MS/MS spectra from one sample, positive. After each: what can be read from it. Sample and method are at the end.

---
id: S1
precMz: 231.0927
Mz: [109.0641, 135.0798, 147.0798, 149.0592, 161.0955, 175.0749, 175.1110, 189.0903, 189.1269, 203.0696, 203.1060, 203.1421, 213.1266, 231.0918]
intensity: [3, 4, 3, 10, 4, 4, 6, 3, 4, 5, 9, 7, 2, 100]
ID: No confident formula. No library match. RT = 6.2 min

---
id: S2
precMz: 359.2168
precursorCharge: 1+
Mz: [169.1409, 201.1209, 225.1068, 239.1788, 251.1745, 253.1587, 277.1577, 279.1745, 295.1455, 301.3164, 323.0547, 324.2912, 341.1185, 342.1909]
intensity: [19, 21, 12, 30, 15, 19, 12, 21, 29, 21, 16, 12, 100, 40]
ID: Precursor loses NH3 to 342.1909. No confident formula. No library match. RT = 2.1 min

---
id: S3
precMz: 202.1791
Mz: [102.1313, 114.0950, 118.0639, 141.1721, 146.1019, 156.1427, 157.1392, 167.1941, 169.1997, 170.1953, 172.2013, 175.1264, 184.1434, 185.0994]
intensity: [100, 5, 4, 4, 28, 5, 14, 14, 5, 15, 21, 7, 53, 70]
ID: Tentative composition C11H24NO2+. Some main peaks are unassigned, so the spectrum may be mixed. RT = 3.7 min

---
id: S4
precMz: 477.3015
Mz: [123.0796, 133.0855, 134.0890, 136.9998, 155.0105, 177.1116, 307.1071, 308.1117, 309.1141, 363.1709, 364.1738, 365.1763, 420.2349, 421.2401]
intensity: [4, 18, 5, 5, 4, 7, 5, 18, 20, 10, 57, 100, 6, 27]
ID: Precursor loses C4H8 to 421.2401. Fragments with one fitting formula: 133.0855 C6H13O3+. Possible markers: 133.0855 (polyethylene glycol unit). No confident formula. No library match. RT = 3.0 min

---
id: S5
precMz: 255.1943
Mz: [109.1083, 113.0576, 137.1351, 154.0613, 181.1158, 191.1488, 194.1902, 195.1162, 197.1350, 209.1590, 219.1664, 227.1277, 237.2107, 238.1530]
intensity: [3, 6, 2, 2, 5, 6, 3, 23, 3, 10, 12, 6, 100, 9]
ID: The ion is C15H27O3+. A better scan would help confirm this. Some main peaks are unassigned, so the spectrum may be mixed. RT = 6.7 min

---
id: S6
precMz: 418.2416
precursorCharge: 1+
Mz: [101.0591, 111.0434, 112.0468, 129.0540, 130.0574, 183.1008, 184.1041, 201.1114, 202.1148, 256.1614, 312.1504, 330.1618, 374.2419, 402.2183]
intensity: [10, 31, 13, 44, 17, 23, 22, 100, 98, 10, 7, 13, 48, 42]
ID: The ion is C20H36NO8+. Some main peaks are unassigned, so the spectrum may be mixed. RT = 6.7 min

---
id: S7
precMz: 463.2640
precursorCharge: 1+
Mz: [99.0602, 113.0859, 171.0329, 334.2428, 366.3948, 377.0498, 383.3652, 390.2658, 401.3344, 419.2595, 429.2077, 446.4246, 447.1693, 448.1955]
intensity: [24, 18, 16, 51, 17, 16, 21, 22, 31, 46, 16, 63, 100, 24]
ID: No confident formula. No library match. RT = 1.8 min

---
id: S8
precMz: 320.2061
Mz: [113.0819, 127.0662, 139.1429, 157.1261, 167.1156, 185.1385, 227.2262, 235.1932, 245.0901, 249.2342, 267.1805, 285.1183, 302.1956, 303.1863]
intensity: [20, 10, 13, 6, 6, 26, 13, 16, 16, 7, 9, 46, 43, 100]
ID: Precursor loses H2O to 302.1956. Fragments with one fitting formula: 113.0819 C4H9N4+. No confident formula. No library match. RT = 4.8 min

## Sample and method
Species: Homo sapiens
MS platform: LTQ Orbitrap Velos
Sample: material: primary human microvascular endothelial cells; extract: MPLEx chloroform phase (lipids); method: lipidomics, positive mode, HSS T3 column, LTQ Orbitrap Velos; treatment: icMERS-CoV infection; time: 36 h
Dataset: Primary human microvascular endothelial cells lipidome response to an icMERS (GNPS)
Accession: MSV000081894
